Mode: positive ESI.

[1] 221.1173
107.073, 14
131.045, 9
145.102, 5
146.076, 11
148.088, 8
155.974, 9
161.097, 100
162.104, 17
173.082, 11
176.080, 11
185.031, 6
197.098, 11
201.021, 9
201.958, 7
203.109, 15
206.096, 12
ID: Tentative composition C13H17O3+. RT = 7.5 min

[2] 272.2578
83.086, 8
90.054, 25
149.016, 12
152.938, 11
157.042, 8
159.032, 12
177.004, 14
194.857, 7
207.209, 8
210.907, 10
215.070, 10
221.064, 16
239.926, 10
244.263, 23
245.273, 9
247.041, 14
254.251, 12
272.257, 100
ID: C16H34NO2+; most likely C16H33NO2 as [M+H]+. No structure assigned. RT = 7.6 min

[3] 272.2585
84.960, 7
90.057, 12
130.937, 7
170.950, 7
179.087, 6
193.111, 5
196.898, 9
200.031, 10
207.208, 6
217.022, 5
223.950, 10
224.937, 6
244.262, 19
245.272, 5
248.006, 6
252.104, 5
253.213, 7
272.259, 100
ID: Tentative composition C16H34NO2+. RT = 7.7 min

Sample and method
Mass spectrometer: maXis
Run type: blank
Dataset: CalTech murine model autism study
